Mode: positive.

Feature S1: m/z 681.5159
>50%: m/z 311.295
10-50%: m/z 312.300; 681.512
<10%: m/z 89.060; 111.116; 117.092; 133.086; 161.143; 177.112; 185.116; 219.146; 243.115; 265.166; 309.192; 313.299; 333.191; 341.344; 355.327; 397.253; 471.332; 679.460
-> Tentatively CCCCCCCCCCCCCCCCCC(=O)OCCOCCOCCOCCOCCOCCOCCOCCOCCO or a related isomer (C36H72O11, [M+H]+). A better scan would help confirm this. Confidence 0.60. Observed at 8.2 min.
Candidates for C36H72O11 [M+H]+, with the chance of each: CCCCCCCCCCCCCCCCCC(=O)OCCOCCOCCOCCOCCOCCOCCOCCOCCO 60%; none of these 40%
Peaks: 681.512: precursor; 311.295: C20H39O2+; 177.112: C8H17O4+; 133.086: C6H13O3+; 117.092: C6H13O2+

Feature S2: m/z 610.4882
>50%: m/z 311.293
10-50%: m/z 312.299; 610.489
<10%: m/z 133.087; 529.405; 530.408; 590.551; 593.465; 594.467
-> Tentatively CCCCCCCCCCCCCCCCCC(=O)OCCOCCOCCOCCOCCOCCOCCO or a related isomer (C32H64O9, [M+NH4]+). Class: Fatty Acyls. Confidence 0.57. Observed at 8.2 min.
Candidates for C32H64O9 [M+NH4]+, with the chance of each: CCCCCCCCCCCCCCCCCC(=O)OCCOCCOCCOCCOCCOCCOCCO 57%; none of these 43%
Peaks: 610.489: precursor; 593.465: C32H65O9+ (NH3 lost); 311.293: C20H39O2+

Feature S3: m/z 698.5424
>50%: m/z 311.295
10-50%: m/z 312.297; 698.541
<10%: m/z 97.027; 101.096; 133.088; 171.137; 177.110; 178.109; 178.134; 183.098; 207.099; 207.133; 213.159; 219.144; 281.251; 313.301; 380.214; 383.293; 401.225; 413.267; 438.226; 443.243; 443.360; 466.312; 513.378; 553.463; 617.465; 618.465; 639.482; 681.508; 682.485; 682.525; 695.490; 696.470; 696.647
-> Ion C36H76NO11+, likely [M+NH4]+ of C36H72O11; structure open. Confidence 0.75. Observed at 8.2 min.
Candidates for C36H72O11 [M+NH4]+, with the chance of each: CCCCCCCCCCCCCCCCCC(=O)OCCOCCOCCOCCOCCOCCOCCOCCOCCO 44%; none of these 56%
Peaks: 698.541: precursor; 617.465: C34H65O9+ (C2H11NO2 lost); 311.295: C20H39O2+

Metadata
Organism: Homo sapiens
Instrument: maXis
Preparation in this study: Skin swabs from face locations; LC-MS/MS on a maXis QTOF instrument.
Sample metadata: treatment: Colgate facial cleanser; time: day 1, 8 hours after first use; material: facial skin swab
Study: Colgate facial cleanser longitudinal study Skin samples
